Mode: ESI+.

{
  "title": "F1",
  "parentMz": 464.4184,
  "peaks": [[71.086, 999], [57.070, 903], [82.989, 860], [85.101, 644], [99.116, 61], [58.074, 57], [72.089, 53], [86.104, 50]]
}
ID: Tentative composition C26H59NO3P+. Another ion of the same compound would help confirm this. Confidence 0.77. Elutes at 1103 s.
Peak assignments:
99.116 C7H15+
85.101 C6H13+
82.989 H4O3P+
71.086 C5H11+
57.070 C4H9+

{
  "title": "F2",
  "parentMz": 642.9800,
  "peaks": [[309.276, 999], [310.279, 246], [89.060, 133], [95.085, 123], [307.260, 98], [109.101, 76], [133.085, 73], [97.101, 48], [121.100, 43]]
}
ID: Fragments with one fitting formula: 133.085 C6H13O3+, 109.101 C8H13+, 95.085 C7H11+, 89.060 C4H9O2+. No confident formula. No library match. Elutes at 1116 s.

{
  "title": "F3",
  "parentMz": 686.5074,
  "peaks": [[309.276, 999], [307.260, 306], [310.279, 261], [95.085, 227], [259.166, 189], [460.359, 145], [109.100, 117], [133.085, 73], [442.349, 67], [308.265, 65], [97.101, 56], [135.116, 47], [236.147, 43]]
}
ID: Tentatively the lipid PE 33:1 (C38H74NO8P, [M+H-H2O]+). Another ion of the same compound would help confirm this. Confidence 0.55. Elutes at 1116 s.
Peak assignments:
309.276 C20H37O2+
307.260 C20H35O2+
135.116 C10H15+
109.100 C8H13+
97.101 C7H13+
95.085 C7H11+

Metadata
Organism or sample type: Theonella swinhoei
Acquired on: Q Exactive
Sample metadata: strain: yellow chemotype
Title: Theonella swinhoei (yellow chemotype) and Entotheonella enriched cell fractions
